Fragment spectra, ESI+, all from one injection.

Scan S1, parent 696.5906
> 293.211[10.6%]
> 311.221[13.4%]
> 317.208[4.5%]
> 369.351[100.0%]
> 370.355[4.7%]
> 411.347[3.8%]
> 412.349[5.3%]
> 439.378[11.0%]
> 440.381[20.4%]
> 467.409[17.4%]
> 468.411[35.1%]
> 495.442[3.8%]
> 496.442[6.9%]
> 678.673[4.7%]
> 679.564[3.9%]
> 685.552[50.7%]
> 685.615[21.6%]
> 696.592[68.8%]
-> Ion formula probably C45H78NO4+. RT = 548 s.
Peak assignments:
  696.592 precursor
  467.409 C29H55O4+
  439.378 C27H51O4+
  369.351 C27H45+
  311.221 C18H31O4+
  293.211 C18H29O3+

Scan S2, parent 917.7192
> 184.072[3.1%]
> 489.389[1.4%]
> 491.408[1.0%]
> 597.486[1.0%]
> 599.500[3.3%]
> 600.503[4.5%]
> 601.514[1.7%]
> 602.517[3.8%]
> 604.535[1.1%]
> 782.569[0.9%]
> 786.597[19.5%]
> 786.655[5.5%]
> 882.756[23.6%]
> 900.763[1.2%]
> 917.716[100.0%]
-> Ion formula probably C57H98NaO7+. Another ion of the same compound would help confirm this. RT = 555 s

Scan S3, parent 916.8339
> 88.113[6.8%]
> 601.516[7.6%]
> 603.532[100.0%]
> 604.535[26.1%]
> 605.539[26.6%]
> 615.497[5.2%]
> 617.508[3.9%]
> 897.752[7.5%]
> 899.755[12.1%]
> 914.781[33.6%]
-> Ion formula probably C58H110NO6+. RT = 603 s.
Peak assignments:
  603.532 C39H71O4+
  601.516 C39H69O4+

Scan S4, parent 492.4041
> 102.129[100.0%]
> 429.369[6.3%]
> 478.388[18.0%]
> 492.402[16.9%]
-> Ion formula probably C30H54NO4+. RT = 670 s.
Peak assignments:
  492.402 precursor
  478.388 C29H52NO4+ (CH2 lost)
  102.129 C6H16N+

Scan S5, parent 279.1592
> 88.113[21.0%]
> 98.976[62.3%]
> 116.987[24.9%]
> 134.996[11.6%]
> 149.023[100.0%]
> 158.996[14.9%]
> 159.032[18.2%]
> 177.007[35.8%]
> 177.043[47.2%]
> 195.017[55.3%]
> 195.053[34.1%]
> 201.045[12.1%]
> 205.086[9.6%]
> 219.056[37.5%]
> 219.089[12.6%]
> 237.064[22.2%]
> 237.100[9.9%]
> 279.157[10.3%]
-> Likely formula C16H22O4 ([M+H]+, ion C16H23O4+). Some main peaks are unassigned, so the spectrum may be mixed. RT = 694 s

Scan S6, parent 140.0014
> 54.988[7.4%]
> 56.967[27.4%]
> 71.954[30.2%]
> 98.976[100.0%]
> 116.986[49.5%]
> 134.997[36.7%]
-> Likely inorganic or metal-containing ion. RT = 1089 s

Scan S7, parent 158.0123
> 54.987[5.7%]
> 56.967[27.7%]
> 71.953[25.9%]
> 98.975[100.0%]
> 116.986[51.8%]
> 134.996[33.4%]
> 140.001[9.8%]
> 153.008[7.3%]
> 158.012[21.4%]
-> Likely calcium adduct ion: CaC4H8NO3+. RT = 1105 s

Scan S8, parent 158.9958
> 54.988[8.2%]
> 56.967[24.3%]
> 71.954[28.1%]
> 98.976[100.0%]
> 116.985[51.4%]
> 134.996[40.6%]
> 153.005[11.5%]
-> Likely inorganic or metal-containing ion. RT = 1108 s

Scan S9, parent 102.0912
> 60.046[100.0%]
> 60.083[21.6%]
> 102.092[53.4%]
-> Ion formula probably C5H12NO+. RT = 1111 s

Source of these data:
Run type: pooled QC
Data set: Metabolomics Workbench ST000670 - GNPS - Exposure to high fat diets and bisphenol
